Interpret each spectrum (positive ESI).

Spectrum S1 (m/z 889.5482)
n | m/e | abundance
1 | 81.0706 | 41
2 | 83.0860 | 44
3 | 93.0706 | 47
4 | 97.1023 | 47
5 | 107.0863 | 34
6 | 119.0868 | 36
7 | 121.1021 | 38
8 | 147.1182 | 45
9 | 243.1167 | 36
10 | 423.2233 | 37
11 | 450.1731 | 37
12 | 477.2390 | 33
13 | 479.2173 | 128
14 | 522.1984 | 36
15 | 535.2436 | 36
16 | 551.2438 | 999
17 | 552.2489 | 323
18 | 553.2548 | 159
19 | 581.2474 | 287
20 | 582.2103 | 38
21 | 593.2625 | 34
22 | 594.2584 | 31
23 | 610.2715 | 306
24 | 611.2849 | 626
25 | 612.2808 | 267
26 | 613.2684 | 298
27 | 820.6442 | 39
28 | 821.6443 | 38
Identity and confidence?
Ion C54H73N4O7+, likely [M+H]+ of C54H72N4O7; structure open. A better scan would help confirm this. Estimated probability 0.72. tR 6.8 min.
Fragment ions: 613.2684 C34H37N4O7+; 612.2808 C36H40N2O7+•; 611.2849 C35H39N4O6+; 551.2438 C35H35O6+; 479.2173 C27H31N2O6+; 93.0706 C7H9+; 83.0860 C6H11+; 81.0706 C6H9+

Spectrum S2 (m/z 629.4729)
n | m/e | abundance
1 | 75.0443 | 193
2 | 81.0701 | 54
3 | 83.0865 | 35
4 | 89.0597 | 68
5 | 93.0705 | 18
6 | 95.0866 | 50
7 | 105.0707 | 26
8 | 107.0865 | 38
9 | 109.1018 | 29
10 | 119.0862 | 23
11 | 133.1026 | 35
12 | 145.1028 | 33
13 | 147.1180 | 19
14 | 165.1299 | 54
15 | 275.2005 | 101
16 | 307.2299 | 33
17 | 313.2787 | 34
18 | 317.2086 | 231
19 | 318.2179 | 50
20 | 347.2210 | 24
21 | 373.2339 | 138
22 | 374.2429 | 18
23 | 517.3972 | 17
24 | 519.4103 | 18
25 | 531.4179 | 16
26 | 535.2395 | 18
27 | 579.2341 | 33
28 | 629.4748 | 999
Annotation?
Best ion formula, uncertain: C37H66NaO6+. tR 6.8 min.
Fragment ions: 629.4748 C37H66NaO6+ (precursor); 373.2339 C21H34NaO4+; 347.2210 C21H31O4+; 317.2086 C18H30NaO3+; 275.2005 C18H27O2+; 119.0862 C9H11+; 109.1018 C8H13+; 107.0865 C8H11+; 105.0707 C8H9+; 93.0705 C7H9+; 83.0865 C6H11+; 81.0701 C6H9+; 75.0443 C3H7O2+

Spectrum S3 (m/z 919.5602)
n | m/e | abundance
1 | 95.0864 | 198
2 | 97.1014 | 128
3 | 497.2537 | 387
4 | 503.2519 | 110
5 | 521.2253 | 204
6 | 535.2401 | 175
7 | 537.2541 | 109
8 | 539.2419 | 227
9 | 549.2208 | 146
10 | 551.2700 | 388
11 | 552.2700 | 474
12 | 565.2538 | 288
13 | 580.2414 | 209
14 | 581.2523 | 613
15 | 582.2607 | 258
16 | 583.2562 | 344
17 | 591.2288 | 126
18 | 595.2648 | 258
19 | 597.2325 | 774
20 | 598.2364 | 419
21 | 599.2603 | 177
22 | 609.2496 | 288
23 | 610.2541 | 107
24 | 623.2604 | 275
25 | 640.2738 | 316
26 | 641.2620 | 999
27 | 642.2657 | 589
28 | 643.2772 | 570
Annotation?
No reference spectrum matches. No confident formula. Low-mass fragments fit 97.1014 C7H13+. tR 6.8 min.

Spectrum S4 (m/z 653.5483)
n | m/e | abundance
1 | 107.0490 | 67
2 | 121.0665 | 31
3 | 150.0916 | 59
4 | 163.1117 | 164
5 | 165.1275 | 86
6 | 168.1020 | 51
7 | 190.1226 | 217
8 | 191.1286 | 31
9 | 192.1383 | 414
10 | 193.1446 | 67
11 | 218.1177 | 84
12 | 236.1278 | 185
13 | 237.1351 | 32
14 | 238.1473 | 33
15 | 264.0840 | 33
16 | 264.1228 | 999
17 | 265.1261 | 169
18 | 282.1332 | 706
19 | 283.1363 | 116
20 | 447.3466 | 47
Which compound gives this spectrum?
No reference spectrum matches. No confident formula. Low-mass fragments fit 165.1275 C11H17O+, 163.1117 C11H15O+, 150.0916 C9H12NO+, 107.0490 C7H7O+. tR 6.8 min.

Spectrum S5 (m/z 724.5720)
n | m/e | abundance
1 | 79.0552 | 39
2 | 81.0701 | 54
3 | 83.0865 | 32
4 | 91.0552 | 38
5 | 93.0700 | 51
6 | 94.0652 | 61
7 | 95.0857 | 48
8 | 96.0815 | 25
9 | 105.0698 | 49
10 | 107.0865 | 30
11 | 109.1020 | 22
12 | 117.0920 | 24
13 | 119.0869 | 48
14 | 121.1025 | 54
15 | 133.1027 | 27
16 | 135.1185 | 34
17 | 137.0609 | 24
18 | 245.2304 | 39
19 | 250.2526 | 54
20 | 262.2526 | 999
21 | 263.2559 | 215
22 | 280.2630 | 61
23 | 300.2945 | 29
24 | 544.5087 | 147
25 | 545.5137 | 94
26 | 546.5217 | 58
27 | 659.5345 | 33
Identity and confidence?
Likely the lipid HexCer 36:3;O2 (C42H77NO8, [M+H]+). Estimated probability 0.71. tR 6.8 min.
Fragment ions: 545.5137 C33H69O5+; 544.5087 C36H66NO2+; 280.2630 C18H34NO+; 262.2526 C18H32N+; 250.2526 C17H32N+; 105.0698 C8H9+; 95.0857 C7H11+; 94.0652 C6H8N+; 93.0700 C7H9+; 81.0701 C6H9+

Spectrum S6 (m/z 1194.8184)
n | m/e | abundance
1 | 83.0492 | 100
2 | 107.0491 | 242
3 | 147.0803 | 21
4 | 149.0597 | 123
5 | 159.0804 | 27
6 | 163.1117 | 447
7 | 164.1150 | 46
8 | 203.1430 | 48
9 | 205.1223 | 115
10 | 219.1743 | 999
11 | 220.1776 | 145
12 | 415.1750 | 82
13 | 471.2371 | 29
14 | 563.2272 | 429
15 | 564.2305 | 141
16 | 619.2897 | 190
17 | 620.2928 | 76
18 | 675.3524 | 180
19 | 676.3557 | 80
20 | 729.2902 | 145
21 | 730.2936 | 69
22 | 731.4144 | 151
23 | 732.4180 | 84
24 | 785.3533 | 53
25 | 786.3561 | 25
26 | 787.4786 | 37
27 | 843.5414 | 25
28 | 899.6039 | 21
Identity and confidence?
Likely Antioxidant 1010, CC(C)(C)c1cc(CCC(=O)OCC(COC(=O)CCc2cc(C(C)(C)C)c(O)c(C(C)(C)C)c2)(COC(=O)CCc2cc(C(C)(C)C)c(O)c(C(C)(C)C)c2)COC(=O)CCc2cc(C(C)(C)C)c(O)c(C(C)(C)C)c2)cc(C(C)(C)C)c1O (C73H108O12, [M+NH4]+). Estimated probability 0.84. tR 6.8 min.
Ranked candidates for C73H108O12 [M+NH4]+: Antioxidant 1010, CC(C)(C)c1cc(CCC(=O)OCC(COC(=O)CCc2cc(C(C)(C)C)c(O)c(C(C)(C)C)c2)(COC(=O)CCc2cc(C(C)(C)C)c(O)c(C(C)(C)C)c2)COC(=O)CCc2cc(C(C)(C)C)c(O)c(C(C)(C)C)c2)cc(C(C)(C)C)c1O: 0.84; none of these: 0.16
Fragment ions: 785.3533 C45H53O12+; 731.4144 C44H59O9+; 729.2902 C41H45O12+; 675.3524 C40H51O9+; 415.1750 C23H27O7+; 219.1743 C15H23O+ (piece *Cc1cc(C(C)(C)C)c(O)c(C(C)(C)C)c1); 205.1223 C13H17O2+; 203.1430 C14H19O+; 163.1117 C11H15O+; 149.0597 C9H9O2+; 107.0491 C7H7O+ hydroxybenzyl; 83.0492 C5H7O+

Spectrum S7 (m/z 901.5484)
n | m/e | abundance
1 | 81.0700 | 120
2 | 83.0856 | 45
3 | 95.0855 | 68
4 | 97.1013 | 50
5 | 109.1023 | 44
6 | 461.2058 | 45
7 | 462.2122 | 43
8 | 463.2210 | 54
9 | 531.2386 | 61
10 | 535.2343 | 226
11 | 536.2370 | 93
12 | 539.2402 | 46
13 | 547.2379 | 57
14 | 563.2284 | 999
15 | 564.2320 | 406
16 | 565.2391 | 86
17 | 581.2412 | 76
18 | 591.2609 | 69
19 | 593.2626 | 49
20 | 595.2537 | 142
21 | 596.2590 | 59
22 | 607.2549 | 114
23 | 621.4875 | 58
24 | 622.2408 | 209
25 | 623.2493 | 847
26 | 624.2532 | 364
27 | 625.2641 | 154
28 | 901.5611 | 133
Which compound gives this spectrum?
Best ion formula, uncertain: C55H73N4O7+. Estimated probability 0.51. tR 6.9 min.
Ranked candidates for C55H72N4O7 [M+H]+: C=CC1=C(C)C2=NC1=CC1=NC(=C(CC)C1=CO)C=c1[nH]c3c(c1C)C(=O)C(O)(C(=O)OC)C=3C1=NC(=C2)C(C)C1CCC(=O)OCC=C(C)CCCC(C)CCCC(C)CCCC(C)C: 0.27; none of these: 0.73
Fragment ions: 625.2641 C35H37N4O7+; 623.2493 C35H35N4O7+; 622.2408 C35H34N4O7+•; 607.2549 C35H35N4O6+; 595.2537 C34H35N4O6+; 593.2626 C36H37N2O6+; 591.2609 C35H35N4O5+; 563.2284 C33H31N4O5+; 535.2343 C32H31N4O4+; 463.2210 C27H31N2O5+; 461.2058 C27H29N2O5+; 97.1013 C7H13+; 95.0855 C7H11+; 83.0856 C6H11+; 81.0700 C6H9+

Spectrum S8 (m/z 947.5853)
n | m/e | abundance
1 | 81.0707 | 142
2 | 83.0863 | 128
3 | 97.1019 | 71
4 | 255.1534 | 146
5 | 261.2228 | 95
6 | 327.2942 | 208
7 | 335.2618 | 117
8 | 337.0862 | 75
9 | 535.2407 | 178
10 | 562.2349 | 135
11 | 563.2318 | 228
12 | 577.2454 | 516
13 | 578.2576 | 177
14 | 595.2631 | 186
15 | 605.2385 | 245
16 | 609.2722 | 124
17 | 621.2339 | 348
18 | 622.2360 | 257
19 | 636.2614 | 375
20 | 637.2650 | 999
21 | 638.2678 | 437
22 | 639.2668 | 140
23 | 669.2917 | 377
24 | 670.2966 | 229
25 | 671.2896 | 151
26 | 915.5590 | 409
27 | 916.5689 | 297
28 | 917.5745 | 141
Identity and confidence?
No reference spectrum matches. No confident formula. Neutral losses: CH4O to 915.5590. Low-mass fragments fit 97.1019 C7H13+. tR 6.9 min.

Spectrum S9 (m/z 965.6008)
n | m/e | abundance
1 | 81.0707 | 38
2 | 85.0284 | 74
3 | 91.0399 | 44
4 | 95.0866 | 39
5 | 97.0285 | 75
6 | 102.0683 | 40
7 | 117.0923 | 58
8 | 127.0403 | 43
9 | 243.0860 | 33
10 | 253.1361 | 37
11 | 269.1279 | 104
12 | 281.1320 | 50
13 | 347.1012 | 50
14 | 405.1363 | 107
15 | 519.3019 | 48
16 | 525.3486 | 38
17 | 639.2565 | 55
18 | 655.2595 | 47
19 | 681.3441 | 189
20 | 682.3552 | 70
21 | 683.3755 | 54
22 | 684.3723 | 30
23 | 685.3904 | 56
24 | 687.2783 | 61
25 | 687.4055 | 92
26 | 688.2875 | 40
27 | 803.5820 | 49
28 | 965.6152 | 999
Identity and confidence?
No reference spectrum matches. No confident formula. Low-mass fragments fit 97.0285 C5H5O2+, 85.0284 C4H5O2+. tR 6.9 min.

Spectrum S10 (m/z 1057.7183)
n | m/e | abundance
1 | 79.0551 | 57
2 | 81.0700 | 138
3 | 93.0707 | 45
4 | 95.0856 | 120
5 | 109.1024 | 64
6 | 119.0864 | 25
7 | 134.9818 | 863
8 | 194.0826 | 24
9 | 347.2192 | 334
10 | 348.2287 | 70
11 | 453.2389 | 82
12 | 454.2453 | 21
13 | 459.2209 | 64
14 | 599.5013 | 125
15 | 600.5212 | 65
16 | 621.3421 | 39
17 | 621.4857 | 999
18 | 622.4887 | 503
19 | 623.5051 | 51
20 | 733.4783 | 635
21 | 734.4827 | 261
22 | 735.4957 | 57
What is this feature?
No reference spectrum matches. No confident formula. Low-mass fragments fit 95.0856 C7H11+, 81.0700 C6H9+. tR 6.9 min.

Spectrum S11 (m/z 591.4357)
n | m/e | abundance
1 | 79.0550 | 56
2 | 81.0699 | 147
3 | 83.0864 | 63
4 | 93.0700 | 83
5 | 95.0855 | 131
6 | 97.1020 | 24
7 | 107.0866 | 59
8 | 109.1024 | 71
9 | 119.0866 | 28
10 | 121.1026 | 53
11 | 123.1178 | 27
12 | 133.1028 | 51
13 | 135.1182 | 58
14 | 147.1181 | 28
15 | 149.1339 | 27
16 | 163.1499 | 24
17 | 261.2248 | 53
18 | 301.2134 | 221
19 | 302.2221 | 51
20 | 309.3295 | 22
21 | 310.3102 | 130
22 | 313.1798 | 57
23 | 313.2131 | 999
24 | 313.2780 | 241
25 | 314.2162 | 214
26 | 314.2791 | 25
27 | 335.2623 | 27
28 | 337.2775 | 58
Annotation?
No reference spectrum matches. No confident formula. Low-mass fragments fit 95.0855 C7H11+, 93.0700 C7H9+, 81.0699 C6H9+. tR 6.9 min.

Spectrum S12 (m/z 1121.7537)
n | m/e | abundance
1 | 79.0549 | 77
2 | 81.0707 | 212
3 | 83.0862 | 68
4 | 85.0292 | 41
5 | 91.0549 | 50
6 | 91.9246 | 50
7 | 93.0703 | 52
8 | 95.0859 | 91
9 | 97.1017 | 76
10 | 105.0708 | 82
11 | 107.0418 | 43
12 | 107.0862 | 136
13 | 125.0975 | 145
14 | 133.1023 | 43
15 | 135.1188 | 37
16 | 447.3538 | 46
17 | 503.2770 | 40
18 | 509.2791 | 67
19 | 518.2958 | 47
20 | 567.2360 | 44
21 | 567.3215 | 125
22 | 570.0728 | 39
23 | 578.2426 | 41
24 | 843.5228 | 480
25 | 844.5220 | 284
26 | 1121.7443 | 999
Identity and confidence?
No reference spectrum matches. No confident formula. Low-mass fragments fit 107.0862 C8H11+, 97.1017 C7H13+, 95.0859 C7H11+, 93.0703 C7H9+, 91.0549 C7H7+, 83.0862 C6H11+, 79.0549 C6H7+. tR 6.9 min.

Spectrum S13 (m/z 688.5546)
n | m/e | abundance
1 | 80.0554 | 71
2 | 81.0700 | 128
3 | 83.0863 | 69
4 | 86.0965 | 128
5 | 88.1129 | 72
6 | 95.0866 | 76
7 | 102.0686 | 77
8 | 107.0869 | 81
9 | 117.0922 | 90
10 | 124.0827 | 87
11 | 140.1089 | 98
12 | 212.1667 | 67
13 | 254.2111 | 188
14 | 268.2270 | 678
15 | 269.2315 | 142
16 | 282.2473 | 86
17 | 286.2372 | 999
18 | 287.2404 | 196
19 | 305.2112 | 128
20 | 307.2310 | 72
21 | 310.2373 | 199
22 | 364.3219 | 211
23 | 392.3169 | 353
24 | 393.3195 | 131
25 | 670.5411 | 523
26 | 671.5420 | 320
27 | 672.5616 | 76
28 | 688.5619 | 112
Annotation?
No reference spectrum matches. No confident formula. Low-mass fragments fit 86.0965 C5H12N+, 81.0700 C6H9+. tR 6.9 min.

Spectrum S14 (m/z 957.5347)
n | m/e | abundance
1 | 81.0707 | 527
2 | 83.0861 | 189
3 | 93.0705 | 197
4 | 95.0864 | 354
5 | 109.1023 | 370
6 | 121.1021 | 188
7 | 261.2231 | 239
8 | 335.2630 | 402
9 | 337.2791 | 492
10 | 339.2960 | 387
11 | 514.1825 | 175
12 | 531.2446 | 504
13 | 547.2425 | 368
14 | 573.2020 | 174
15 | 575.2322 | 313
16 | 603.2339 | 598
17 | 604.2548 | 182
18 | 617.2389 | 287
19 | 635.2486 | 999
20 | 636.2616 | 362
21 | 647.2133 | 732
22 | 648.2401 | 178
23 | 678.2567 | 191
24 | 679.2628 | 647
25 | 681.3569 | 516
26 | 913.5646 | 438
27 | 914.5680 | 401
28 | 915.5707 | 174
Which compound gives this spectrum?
Best ion formula, uncertain: C55H74N4NaO9+. Another ion of the same compound would help confirm this. Estimated probability 0.51. tR 6.9 min.
Fragment ions: 647.2133 C34H32N4NaO8+; 636.2616 C38H38NO8+; 604.2548 C34H38NO9+; 575.2322 C36H33NO6+•; 95.0864 C7H11+; 93.0705 C7H9+; 83.0861 C6H11+; 81.0707 C6H9+

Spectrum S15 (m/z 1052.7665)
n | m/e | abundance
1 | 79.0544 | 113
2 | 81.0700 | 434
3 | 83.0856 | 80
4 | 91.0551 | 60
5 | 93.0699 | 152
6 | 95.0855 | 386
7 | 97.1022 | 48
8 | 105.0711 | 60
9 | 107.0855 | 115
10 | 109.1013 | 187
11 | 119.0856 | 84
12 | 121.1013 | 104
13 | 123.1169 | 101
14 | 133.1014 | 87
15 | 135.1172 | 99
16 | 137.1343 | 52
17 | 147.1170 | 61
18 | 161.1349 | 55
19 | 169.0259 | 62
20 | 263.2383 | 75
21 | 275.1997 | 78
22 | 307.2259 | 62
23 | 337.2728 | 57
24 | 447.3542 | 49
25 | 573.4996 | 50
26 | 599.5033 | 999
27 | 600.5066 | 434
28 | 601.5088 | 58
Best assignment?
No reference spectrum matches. No confident formula. Low-mass fragments fit 147.1170 C11H15+, 135.1172 C10H15+, 123.1169 C9H15+, 119.0856 C9H11+, 109.1013 C8H13+, 107.0855 C8H11+, 95.0855 C7H11+, 93.0699 C7H9+, 83.0856 C6H11+, 81.0700 C6H9+, 79.0544 C6H7+. tR 6.9 min.

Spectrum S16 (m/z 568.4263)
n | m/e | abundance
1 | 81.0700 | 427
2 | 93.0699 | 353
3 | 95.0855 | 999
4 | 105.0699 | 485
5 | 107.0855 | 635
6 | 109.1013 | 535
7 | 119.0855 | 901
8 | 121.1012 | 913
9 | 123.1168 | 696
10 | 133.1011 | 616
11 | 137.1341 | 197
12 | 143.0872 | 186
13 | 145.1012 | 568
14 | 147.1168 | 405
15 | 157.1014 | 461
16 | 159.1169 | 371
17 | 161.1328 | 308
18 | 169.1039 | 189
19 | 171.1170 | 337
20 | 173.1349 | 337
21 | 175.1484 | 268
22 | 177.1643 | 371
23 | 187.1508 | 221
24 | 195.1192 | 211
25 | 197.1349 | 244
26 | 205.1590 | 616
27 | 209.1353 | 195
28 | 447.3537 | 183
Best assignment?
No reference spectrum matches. Formula candidates: C38H54N3O+, score 0.29. Low-mass fragments fit 171.1170 C13H15+, 161.1328 C12H17+, 159.1169 C12H15+, 157.1014 C12H13+, 147.1168 C11H15+, 145.1012 C11H13+, 123.1168 C9H15+, 119.0855 C9H11+, 109.1013 C8H13+, 107.0855 C8H11+, 105.0699 C8H9+, 95.0855 C7H11+, 93.0699 C7H9+, 81.0700 C6H9+. tR 7.0 min.

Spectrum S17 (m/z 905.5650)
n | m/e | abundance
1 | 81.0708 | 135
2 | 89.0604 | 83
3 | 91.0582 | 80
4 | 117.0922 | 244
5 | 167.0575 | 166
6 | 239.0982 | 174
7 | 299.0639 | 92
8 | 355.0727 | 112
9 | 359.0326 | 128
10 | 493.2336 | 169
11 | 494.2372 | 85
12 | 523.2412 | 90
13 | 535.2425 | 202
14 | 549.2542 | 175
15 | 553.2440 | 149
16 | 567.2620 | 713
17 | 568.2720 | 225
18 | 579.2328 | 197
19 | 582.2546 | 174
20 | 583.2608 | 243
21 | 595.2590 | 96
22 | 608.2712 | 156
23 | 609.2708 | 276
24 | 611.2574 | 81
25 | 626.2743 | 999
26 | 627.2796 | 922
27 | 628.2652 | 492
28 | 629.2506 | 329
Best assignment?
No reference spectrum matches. No confident formula. Low-mass fragments fit 89.0604 C4H9O2+. tR 7.0 min.

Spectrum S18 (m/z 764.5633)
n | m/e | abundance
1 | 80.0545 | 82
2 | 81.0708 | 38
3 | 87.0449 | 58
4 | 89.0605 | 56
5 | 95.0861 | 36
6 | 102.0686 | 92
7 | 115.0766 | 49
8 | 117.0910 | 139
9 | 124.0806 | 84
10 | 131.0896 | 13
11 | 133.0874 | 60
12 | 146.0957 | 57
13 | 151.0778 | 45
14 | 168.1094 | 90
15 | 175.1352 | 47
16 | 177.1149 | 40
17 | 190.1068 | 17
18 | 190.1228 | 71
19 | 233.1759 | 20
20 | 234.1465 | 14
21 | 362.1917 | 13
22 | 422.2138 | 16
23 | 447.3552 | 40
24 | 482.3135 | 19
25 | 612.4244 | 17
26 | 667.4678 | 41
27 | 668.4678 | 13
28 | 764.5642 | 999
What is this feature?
Best ion formula, uncertain: C42H79NNaO9+. A better scan would help confirm this. Estimated probability 0.68. tR 7.0 min.
Fragment ions: 764.5642 C42H79NNaO9+ (precursor); 612.4244 C34H60O9+•; 422.2138 C20H33NNaO7+; 234.1465 C12H21NNaO2+; 190.1228 C12H16NO+; 190.1068 C8H16NO4+; 175.1352 C12H17N+•; 146.0957 C10H12N+; 117.0910 C6H13O2+; 95.0861 C7H11+; 87.0449 C4H7O2+; 81.0708 C6H9+

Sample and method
Species: Zea mays
Instrument: Q-Exactive
Preparation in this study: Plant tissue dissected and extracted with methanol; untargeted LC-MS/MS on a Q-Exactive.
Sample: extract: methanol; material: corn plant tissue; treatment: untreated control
Data set: Corn-Bacillus Interaction V
Tags: Metabolomics, LC-MS/MS, Corn, Plant Microbe interaction
